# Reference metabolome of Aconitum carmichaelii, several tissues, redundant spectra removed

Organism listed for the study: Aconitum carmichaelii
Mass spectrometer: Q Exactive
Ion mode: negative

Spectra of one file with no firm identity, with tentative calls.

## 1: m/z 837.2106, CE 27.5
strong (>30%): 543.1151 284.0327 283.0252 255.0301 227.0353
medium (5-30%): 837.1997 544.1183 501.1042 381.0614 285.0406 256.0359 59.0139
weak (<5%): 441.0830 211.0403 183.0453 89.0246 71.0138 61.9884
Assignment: Likely formula C37H42O22 ([M-H]-, ion C37H41O22-).
Annotated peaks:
543.1151: C26H23O13-
501.1042: C24H21O12-
381.0614: C20H13O8-
285.0406: C15H9O6-
284.0327: C15H8O6-•
227.0353: C13H7O4-
71.0138: C3H3O2-
59.0139: C2H3O2-

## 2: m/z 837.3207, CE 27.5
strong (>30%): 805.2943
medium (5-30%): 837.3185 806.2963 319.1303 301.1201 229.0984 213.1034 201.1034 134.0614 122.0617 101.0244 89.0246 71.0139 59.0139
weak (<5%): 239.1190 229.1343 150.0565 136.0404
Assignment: Likely Ep-PxB-2, COC(=O)C1C(=O)c2c([nH]c(Cc3[nH]c(C=O)c(C)c3CCOC3OC(CO)C(O)C(O)C3O)c2C)C1c1[nH]c(C=C2NC(=O)C(C(O)CO)=C2C)c(C)c1CCC(=O)O or a close isomer (C41H50N4O15, [M-H]-). Likely class: Tetrapyrroles and derivatives.
Candidates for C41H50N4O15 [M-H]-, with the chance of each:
Ep-PxB-2, COC(=O)C1C(=O)c2c([nH]c(Cc3[nH]c(C=O)c(C)c3CCOC3OC(CO)C(O)C(O)C3O)c2C)C1c1[nH]c(C=C2NC(=O)C(C(O)CO)=C2C)c(C)c1CCC(=O)O: 0.73
something else: 0.27
Annotated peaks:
837.3185: C41H49N4O15- (precursor)
805.2943: C40H45N4O14-
319.1303: C16H19N2O5-
301.1201: C16H17N2O4-
239.1190: C15H15N2O-
229.1343: C14H17N2O-
229.0984: C13H13N2O2-
213.1034: C13H13N2O-
201.1034: C12H13N2O-
150.0565: C8H8NO2-
136.0404: C7H6NO2-
134.0614: C8H8NO-
122.0617: C7H8NO-
101.0244: C4H5O3-
89.0246: C3H5O3-
71.0139: C3H3O2-
59.0139: C2H3O2-

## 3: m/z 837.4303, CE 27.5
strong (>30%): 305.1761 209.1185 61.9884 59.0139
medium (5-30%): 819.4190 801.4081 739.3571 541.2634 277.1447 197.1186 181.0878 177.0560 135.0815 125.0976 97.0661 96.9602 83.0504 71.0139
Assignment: Losses from the precursor: H2O to 819.4190, 2 H2O to 801.4081. Low-mass fragments fit 135.0815 C9H11O-, 125.0976 C8H13O-, 97.0661 C6H9O-, 83.0504 C5H7O-, 71.0139 C3H3O2-, 59.0139 C2H3O2-. No confident formula. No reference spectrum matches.

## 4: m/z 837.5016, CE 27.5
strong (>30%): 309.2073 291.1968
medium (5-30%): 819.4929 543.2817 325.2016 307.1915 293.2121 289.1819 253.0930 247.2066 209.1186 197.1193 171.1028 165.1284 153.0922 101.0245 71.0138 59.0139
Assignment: Low-mass fragments fit 171.1028 C9H15O3-, 101.0245 C4H5O3-, 71.0138 C3H3O2-, 59.0139 C2H3O2-. No confident formula. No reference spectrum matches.

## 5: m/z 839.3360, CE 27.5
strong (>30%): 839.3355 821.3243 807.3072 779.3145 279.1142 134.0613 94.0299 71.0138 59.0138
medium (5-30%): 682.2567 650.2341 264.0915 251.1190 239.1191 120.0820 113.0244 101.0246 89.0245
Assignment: Tentative composition C41H51N4O15-.
Annotated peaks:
839.3355: C41H51N4O15- (precursor)
821.3243: C41H49N4O14-
807.3072: C40H47N4O14-
779.3145: C39H47N4O13-
279.1142: C17H15N2O2-
264.0915: C16H12N2O2-•
251.1190: C16H15N2O-
239.1191: C15H15N2O-
134.0613: C8H8NO-
120.0820: C8H10N-
113.0244: C5H5O3-
101.0246: C4H5O3-
94.0299: C5H4NO-
89.0245: C3H5O3-
71.0138: C3H3O2-
59.0138: C2H3O2-

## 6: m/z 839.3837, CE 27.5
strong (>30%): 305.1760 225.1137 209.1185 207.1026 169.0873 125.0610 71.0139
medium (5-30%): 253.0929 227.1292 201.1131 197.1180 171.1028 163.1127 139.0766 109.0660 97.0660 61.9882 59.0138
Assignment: Low-mass fragments fit 171.1028 C9H15O3-, 125.0610 C7H9O2-, 109.0660 C7H9O-, 97.0660 C6H9O-, 71.0139 C3H3O2-, 59.0138 C2H3O2-. No confident formula. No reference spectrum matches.

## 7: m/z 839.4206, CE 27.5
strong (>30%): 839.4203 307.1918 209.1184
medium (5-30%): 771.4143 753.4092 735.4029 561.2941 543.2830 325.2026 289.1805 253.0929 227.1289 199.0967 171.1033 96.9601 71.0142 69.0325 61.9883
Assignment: Low-mass fragments fit 171.1033 C9H15O3-, 71.0142 C3H3O2-. No confident formula. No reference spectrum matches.

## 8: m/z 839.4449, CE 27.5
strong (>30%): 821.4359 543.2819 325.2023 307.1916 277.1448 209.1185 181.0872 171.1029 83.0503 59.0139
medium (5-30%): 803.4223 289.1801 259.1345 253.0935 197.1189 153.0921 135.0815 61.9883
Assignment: Tentative composition C43H67O16-.
Annotated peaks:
821.4359: C43H65O15-
803.4223: C43H63O14-
543.2819: C27H43O11-
325.2023: C18H29O5-
307.1916: C18H27O4-
289.1801: C18H25O3-
277.1448: C16H21O4-
259.1345: C16H19O3-
253.0935: C9H17O8-
209.1185: C12H17O3-
197.1189: C11H17O3-
181.0872: C10H13O3-
171.1029: C9H15O3-
153.0921: C9H13O2-
135.0815: C9H11O-
83.0503: C5H7O-
59.0139: C2H3O2-

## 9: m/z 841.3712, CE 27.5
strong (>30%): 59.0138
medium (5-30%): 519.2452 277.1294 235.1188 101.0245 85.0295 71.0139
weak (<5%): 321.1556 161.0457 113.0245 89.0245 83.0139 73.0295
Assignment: Low-mass fragments fit 101.0245 C4H5O3-, 85.0295 C4H5O2-, 71.0139 C3H3O2-, 59.0138 C2H3O2-. No confident formula. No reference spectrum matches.

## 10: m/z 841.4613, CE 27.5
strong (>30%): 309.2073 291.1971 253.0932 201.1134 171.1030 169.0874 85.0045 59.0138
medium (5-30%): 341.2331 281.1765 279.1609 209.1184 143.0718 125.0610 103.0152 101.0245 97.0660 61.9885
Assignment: Low-mass fragments fit 171.1030 C9H15O3-, 143.0718 C7H11O3-, 125.0610 C7H9O2-, 101.0245 C4H5O3-, 97.0660 C6H9O-, 59.0138 C2H3O2-. No confident formula. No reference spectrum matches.

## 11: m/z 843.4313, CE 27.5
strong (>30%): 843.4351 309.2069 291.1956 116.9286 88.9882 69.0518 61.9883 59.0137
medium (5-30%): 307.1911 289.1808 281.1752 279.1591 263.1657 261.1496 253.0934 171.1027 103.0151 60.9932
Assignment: Low-mass fragments fit 171.1027 C9H15O3-, 59.0137 C2H3O2-. No confident formula. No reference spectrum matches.

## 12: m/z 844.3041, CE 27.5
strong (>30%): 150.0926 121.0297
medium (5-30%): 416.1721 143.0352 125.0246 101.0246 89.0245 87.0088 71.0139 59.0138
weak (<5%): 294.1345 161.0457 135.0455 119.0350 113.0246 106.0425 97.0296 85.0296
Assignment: Low-mass fragments fit 150.0926 C9H12NO-, 125.0246 C6H5O3-, 101.0246 C4H5O3-, 89.0245 C3H5O3-, 87.0088 C3H3O3-, 71.0139 C3H3O2-, 59.0138 C2H3O2-. No confident formula. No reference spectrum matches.

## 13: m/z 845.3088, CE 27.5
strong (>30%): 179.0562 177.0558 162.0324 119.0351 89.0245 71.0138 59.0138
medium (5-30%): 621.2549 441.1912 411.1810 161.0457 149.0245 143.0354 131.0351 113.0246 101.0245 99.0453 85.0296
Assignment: Likely formula C38H54O21 ([M-H]-, ion C38H53O21-).
Annotated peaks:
621.2549: C31H41O13-
441.1912: C25H29O7-
411.1810: C24H27O6-
179.0562: C6H11O6-
177.0558: C10H9O3-
162.0324: C9H6O3-•
161.0457: C6H9O5-
149.0245: C8H5O3-
143.0354: C6H7O4-
131.0351: C5H7O4-
119.0351: C4H7O4-
113.0246: C5H5O3-
101.0245: C4H5O3-
99.0453: C5H7O2-
89.0245: C3H5O3-
85.0296: C4H5O2-
71.0138: C3H3O2-
59.0138: C2H3O2-

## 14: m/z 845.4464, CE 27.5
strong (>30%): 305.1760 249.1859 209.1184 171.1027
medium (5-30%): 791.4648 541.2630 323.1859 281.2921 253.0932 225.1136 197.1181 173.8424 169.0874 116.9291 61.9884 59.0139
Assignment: Low-mass fragments fit 171.1027 C9H15O3-, 59.0139 C2H3O2-. No confident formula. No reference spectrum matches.

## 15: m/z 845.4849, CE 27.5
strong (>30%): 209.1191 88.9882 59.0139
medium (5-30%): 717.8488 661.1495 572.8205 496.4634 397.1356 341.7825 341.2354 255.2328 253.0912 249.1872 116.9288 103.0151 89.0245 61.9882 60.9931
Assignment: Low-mass fragments fit 89.0245 C3H5O3-, 59.0139 C2H3O2-. No confident formula. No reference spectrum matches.
